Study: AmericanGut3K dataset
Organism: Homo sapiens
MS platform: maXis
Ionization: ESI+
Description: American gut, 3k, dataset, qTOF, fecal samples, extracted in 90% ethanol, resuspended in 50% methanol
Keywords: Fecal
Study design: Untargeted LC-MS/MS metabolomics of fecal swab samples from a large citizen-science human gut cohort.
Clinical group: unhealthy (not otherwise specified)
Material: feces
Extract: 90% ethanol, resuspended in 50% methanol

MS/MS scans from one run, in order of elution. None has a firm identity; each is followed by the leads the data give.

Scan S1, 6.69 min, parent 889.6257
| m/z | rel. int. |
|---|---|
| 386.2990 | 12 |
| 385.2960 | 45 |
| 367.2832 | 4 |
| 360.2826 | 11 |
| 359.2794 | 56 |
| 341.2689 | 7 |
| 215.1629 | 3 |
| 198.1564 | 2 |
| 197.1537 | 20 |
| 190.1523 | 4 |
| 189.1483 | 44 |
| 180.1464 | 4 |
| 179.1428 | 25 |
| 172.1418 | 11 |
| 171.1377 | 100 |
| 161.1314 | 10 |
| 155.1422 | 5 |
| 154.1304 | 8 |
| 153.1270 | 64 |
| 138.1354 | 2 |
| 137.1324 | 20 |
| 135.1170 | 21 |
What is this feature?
Small ions: 171.1377 C10H19O2+, 153.1270 C10H17O+, 137.1324 C10H17+, 135.1170 C10H15+. No confident formula. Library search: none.

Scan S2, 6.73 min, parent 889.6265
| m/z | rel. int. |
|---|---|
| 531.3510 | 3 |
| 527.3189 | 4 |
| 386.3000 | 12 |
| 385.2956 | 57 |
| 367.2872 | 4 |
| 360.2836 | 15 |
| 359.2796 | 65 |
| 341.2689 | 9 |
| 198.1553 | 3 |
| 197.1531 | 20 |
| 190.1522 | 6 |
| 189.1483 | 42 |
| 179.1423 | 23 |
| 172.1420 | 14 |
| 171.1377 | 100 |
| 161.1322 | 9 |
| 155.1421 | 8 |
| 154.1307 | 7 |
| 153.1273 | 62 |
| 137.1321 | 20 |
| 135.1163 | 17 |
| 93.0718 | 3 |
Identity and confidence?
Small ions: 171.1377 C10H19O2+, 161.1322 C12H17+, 153.1273 C10H17O+, 137.1321 C10H17+, 135.1163 C10H15+. No confident formula. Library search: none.

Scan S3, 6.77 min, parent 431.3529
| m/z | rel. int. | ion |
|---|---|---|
| 431.3514 | 100 | C28H47O3+ (precursor) |
| 414.3367 | 2 |  |
| 413.3393 | 7 | C28H45O2+ |
| 357.2797 | 2 |  |
| 231.1394 | 7 |  |
| 221.1175 | 8 | C13H17O3+ |
| 217.1192 | 3 |  |
| 203.1065 | 3 |  |
| 200.1275 | 2 |  |
| 191.1046 | 3 |  |
| 178.0938 | 2 |  |
| 177.0914 | 3 |  |
| 165.0907 | 3 |  |
| 161.0959 | 2 |  |
| 155.1532 | 2 |  |
| 152.0762 | 6 |  |
| 151.0752 | 79 | C9H11O2+ |
| 135.1231 | 2 |  |
| 123.0834 | 3 |  |
| 97.1014 | 3 |  |
| 83.0836 | 2 |  |
Annotation?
Ion C28H47O3+, likely [M+H]+ of C28H46O3; structure open. Confidence 0.82.
Structure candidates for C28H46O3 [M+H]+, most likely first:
Cc1c(O)cc2c(c1C)OC(C)(C(=O)CCC(C)CCCC(C)CCCC(C)C)CC2 (in silico), p=0.08
Cc1c(O)cc2c(c1C)OC(C)(CCCC(C)CCCC(C)CCCC(C)C)CC2=O, p=0.04
none of these, p=0.88

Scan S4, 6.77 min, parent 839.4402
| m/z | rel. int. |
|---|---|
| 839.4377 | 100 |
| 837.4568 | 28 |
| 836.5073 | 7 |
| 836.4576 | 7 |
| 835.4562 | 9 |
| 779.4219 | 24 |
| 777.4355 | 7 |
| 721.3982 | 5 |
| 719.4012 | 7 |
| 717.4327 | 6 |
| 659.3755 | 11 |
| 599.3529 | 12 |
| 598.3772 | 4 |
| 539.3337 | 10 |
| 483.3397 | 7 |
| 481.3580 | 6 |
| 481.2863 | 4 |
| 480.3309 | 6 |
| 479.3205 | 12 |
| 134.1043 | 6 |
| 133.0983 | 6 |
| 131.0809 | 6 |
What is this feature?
Best ion formula, uncertain: C41H68NaO16+. This scan alone may not settle the call.

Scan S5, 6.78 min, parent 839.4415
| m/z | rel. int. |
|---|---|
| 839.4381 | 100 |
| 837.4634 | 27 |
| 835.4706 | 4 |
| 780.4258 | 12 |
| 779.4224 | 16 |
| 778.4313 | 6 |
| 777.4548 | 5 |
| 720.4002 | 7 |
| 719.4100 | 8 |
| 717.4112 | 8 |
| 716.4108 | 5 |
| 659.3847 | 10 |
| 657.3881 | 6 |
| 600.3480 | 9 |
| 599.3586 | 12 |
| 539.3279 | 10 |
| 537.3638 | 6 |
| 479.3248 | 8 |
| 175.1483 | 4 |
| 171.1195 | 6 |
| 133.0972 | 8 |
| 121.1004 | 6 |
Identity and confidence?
Best ion formula, uncertain: C41H68NaO16+. This scan alone may not settle the call.

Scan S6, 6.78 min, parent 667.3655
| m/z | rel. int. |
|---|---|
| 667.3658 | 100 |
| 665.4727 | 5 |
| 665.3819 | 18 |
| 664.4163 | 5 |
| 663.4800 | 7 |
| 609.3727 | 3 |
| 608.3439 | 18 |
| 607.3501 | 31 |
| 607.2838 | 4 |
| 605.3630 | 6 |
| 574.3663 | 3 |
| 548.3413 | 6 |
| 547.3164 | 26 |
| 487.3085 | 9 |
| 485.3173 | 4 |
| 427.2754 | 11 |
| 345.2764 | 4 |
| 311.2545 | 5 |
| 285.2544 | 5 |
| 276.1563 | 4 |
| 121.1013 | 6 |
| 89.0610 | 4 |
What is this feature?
Small ions: 121.1013 C9H13+. No confident formula. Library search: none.

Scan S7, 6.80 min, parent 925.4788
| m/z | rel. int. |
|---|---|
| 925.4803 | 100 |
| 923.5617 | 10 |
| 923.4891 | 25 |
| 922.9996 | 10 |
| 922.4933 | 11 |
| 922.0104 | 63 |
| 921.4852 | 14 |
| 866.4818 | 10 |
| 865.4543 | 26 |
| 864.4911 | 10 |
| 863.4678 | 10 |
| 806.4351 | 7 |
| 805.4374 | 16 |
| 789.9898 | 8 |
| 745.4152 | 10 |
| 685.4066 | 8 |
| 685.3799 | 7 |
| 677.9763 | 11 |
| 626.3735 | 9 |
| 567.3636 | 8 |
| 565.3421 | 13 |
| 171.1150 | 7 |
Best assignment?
Best ion formula, uncertain: C45H74NaO18+. This scan alone may not settle the call.

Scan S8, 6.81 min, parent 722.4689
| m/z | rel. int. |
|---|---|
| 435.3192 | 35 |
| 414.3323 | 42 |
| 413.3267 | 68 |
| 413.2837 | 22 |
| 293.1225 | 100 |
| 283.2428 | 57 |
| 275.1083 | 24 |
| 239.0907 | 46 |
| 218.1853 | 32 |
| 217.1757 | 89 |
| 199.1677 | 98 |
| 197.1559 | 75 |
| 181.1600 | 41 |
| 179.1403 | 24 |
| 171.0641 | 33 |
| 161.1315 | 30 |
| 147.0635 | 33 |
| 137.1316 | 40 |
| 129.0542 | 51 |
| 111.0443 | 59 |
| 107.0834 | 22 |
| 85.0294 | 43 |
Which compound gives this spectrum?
Best ion formula, uncertain: C34H69NNaO13+. This ion alone may not settle the call.

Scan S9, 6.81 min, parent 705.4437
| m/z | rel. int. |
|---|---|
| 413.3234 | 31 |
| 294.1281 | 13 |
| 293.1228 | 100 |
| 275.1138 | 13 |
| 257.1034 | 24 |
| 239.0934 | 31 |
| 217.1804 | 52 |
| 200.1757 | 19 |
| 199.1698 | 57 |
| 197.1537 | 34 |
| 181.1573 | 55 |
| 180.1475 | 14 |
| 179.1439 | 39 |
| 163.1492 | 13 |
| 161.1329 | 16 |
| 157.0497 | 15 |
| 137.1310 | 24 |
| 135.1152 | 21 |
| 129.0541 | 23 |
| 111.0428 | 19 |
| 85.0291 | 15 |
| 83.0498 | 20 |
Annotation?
Small ions: 161.1329 C12H17+. No confident formula. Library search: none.

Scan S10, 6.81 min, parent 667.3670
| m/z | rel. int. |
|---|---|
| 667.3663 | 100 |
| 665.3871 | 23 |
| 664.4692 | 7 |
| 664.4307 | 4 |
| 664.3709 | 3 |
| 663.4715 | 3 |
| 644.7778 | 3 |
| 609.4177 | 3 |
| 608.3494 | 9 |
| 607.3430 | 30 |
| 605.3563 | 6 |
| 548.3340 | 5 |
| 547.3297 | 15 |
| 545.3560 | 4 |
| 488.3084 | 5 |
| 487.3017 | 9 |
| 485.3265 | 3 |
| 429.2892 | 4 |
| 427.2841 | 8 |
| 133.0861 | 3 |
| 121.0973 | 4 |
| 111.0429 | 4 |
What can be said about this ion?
Mass differences fit C6H12O6 to 487.3017. Small ions: 133.0861 C6H13O3+, 121.0973 C4H13N2O2+. No confident formula. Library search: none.

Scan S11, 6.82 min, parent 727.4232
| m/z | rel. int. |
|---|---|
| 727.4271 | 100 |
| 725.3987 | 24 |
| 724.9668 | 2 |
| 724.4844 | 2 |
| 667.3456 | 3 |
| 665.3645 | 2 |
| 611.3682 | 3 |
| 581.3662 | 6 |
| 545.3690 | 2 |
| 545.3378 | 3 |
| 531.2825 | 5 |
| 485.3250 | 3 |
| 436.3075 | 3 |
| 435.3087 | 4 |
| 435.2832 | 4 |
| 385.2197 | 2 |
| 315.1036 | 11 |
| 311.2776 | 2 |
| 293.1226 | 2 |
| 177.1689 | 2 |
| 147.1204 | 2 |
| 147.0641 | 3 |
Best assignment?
Mass differences fit C6H10O4 to 581.3662. No confident formula. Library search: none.

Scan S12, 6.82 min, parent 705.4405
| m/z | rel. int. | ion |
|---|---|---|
| 413.3297 | 12 |  |
| 294.1253 | 16 |  |
| 293.1247 | 100 |  |
| 275.1078 | 17 |  |
| 257.1010 | 28 | C12H17O6+ |
| 239.0943 | 15 |  |
| 217.1794 | 34 | C12H25O3+ |
| 213.0774 | 15 |  |
| 200.1688 | 16 |  |
| 199.1691 | 60 | C12H23O2+ |
| 197.1561 | 35 |  |
| 181.1588 | 20 | C12H21O+ |
| 179.1410 | 42 | C10H20NaO+ |
| 164.1489 | 13 |  |
| 163.1483 | 42 | C12H19+ |
| 161.1346 | 30 |  |
| 147.0649 | 17 | C6H11O4+ |
| 137.1332 | 35 | C10H17+ |
| 129.0534 | 23 | C6H9O3+ |
| 111.0434 | 15 | C6H7O2+ |
| 95.0839 | 15 |  |
| 85.0285 | 13 | C4H5O2+ |
What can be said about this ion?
Ion C34H66NaO13+, likely [M+Na]+ of C34H66O13; structure open. This scan alone may not settle the call. Confidence 0.84.
Structure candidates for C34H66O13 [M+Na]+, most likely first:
CCCCCCCCCCCCCC(=O)OCCOCCOCCOCCOCCOCCOCCOCCOCCOCC(=O)O (in silico), p=0.17
none of these, p=0.83

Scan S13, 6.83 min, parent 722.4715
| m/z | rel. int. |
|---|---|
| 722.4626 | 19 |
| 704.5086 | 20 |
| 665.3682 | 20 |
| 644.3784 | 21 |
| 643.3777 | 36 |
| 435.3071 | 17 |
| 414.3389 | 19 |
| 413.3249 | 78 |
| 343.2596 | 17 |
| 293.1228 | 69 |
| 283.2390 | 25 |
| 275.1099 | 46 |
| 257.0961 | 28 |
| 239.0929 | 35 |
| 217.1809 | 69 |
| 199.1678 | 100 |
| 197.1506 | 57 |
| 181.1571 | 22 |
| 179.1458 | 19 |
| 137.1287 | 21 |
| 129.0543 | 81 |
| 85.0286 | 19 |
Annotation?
Small ions: 129.0543 C6H9O3+, 85.0286 C4H5O2+. No confident formula. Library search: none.

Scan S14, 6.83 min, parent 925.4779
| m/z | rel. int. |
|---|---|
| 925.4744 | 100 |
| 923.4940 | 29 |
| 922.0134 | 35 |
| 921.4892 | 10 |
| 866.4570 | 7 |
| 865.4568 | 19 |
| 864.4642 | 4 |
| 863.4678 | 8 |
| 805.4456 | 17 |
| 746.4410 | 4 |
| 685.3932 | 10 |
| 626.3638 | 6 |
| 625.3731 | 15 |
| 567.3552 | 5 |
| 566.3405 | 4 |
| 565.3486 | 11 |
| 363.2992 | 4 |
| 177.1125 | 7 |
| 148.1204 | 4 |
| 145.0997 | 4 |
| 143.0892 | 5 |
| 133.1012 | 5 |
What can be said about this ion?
Best ion formula, uncertain: C45H74NaO18+. This scan alone may not settle the call.

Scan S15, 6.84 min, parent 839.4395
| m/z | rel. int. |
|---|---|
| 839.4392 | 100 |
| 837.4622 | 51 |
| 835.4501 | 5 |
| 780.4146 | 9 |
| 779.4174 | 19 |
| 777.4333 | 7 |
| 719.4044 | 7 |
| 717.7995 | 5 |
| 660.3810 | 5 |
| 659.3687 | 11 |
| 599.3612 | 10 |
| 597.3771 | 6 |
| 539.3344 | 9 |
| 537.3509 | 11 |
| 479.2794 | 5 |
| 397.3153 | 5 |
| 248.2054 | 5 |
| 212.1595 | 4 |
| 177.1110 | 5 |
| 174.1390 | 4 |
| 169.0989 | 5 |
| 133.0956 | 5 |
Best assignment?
Best ion formula, uncertain: C41H68NaO16+. This scan alone may not settle the call.

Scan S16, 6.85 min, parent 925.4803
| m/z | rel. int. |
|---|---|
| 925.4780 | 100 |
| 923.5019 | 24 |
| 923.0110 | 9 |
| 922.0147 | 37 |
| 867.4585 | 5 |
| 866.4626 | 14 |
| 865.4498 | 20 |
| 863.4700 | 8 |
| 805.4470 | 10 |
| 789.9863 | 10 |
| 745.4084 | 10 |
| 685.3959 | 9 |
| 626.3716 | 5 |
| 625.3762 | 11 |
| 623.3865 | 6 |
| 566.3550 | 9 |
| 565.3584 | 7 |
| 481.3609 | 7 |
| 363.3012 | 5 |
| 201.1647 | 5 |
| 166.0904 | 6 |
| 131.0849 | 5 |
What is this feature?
Best ion formula, uncertain: C45H74NaO18+. This scan alone may not settle the call.

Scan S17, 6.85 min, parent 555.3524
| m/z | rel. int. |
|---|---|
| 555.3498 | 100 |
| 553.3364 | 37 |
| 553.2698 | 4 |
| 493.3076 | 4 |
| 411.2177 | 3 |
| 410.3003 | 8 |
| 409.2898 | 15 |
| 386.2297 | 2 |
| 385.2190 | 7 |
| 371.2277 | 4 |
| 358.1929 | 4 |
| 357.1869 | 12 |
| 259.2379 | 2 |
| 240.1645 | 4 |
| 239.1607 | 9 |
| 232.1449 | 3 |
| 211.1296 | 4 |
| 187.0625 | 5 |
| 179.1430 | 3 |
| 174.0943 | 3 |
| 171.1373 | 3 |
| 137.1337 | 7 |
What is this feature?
Best ion formula, uncertain: C28H52NaO9+. This scan alone may not settle the call.

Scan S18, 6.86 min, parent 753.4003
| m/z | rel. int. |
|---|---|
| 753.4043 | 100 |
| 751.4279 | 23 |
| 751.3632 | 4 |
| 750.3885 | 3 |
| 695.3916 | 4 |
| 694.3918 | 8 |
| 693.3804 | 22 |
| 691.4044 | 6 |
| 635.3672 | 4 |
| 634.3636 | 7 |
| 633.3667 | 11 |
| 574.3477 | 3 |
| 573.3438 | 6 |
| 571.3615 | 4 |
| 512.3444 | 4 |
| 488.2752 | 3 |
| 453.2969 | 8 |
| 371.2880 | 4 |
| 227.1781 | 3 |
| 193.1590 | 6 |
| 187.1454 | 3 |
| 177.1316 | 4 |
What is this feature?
Mass differences fit C2H4O2 to 693.3804. No confident formula. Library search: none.

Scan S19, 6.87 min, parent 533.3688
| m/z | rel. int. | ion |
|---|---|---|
| 388.3132 | 10 |  |
| 387.3109 | 45 | C22H43O5+ |
| 369.2989 | 20 | C22H41O4+ |
| 217.1784 | 34 |  |
| 200.1751 | 12 |  |
| 199.1687 | 100 | C12H23O2+ |
| 189.1476 | 35 | C10H21O3+ |
| 182.1605 | 10 |  |
| 181.1582 | 64 | C12H21O+ |
| 172.1403 | 12 |  |
| 171.1373 | 83 | C10H19O2+ |
| 164.1500 | 6 |  |
| 163.1485 | 44 | C12H19+ |
| 154.1312 | 9 |  |
| 153.1267 | 84 | C10H17O+ |
| 136.1199 | 5 |  |
| 135.1163 | 25 | C10H15+ |
| 125.0960 | 8 | C8H13O+ |
| 107.0859 | 6 | C8H11+ |
| 97.1008 | 6 | C7H13+ |
| 97.0656 | 7 | C6H9O+ |
| 83.0850 | 6 | C6H11+ |
What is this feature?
Tentatively CCCCCCCCCC(CC(=O)OC(CCCCCCC)CC(=O)O)OC1OC(C)C(O)C(O)C1O or a related isomer (C28H52O9, [M+H]+). Likely class: Fatty Acyls. Confidence 0.52.
Structure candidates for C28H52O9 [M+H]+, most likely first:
CCCCCCCCCC(CC(=O)OC(CCCCCCC)CC(=O)O)OC1OC(C)C(O)C(O)C1O, p=0.26
CCCCCCCCCC(CC(=O)O)OC(=O)CC(CCCCCCC)OC1OC(C)C(O)C(O)C1O, p=0.18
none of these, p=0.56

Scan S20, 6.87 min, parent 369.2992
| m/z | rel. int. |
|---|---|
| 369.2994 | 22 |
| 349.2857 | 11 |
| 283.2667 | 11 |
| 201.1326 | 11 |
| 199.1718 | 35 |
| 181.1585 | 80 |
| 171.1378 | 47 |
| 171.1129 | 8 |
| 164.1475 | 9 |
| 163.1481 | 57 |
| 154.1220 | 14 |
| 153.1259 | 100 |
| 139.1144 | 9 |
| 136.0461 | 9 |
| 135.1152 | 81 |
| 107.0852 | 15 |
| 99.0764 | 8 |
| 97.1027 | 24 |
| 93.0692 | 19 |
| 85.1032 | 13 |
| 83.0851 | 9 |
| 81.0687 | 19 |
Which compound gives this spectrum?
The ion is C22H41O4+. This scan alone may not settle the call. Some main peaks are unassigned, so the spectrum may be mixed.

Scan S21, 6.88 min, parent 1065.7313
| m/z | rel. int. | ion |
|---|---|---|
| 533.3685 | 4 |  |
| 497.3478 | 4 | C28H49O7+ |
| 389.3188 | 3 |  |
| 388.3145 | 24 |  |
| 387.3108 | 100 | C22H43O5+ |
| 369.2996 | 8 | C22H41O4+ |
| 294.1267 | 3 |  |
| 293.1228 | 24 | C12H21O8+ |
| 257.1017 | 3 |  |
| 239.0916 | 4 |  |
| 217.1791 | 10 | C12H25O3+ |
| 200.1727 | 4 |  |
| 199.1693 | 28 | C12H23O2+ |
| 189.1486 | 10 | C10H21O3+ |
| 181.1588 | 17 | C12H21O+ |
| 171.1378 | 26 | C10H19O2+ |
| 163.1480 | 9 | C12H19+ |
| 153.1275 | 18 | C10H17O+ |
| 147.0644 | 4 |  |
| 135.1166 | 4 |  |
| 129.0549 | 3 |  |
| 111.0441 | 6 | C6H7O2+ |
Annotation?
Ion C56H105O18+, likely [2M+H]+ of C28H52O9; structure open. This ion alone may not settle the call. Confidence 0.78.

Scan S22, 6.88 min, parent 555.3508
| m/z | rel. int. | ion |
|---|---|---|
| 555.3508 | 100 | C28H52NaO9+ (precursor) |
| 553.3289 | 1 |  |
| 553.2682 | 1 |  |
| 552.2719 | 3 |  |
| 410.2981 | 4 |  |
| 409.2928 | 14 | C22H42NaO5+ |
| 409.2273 | 1 |  |
| 389.3174 | 1 |  |
| 388.3168 | 1 |  |
| 385.2214 | 4 | C20H33O7+ |
| 358.1923 | 1 |  |
| 357.1895 | 9 | C18H29O7+ |
| 240.1707 | 1 |  |
| 239.1625 | 5 |  |
| 211.1293 | 7 | C10H20NaO3+ |
| 187.0573 | 2 | C6H12NaO5+ |
| 171.1380 | 1 | C10H19O2+ |
| 169.0471 | 2 | C6H10NaO4+ |
| 153.1259 | 1 |  |
| 147.0664 | 1 |  |
| 129.0541 | 2 | C6H9O3+ |
| 85.0297 | 1 |  |
What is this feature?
Tentatively CCCCCCCCCC(CC(=O)O)OC(=O)CC(CCCCCCC)OC1OC(C)C(O)C(O)C1O or a related isomer (C28H52O9, [M+Na]+). Confidence 0.52.
Structure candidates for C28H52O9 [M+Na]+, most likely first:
CCCCCCCCCC(CC(=O)O)OC(=O)CC(CCCCCCC)OC1OC(C)C(O)C(O)C1O, p=0.40
CCCCCCCCCC(CC(=O)OC(CCCCCCC)CC(=O)O)OC1OC(C)C(O)C(O)C1O, p=0.15
none of these, p=0.45
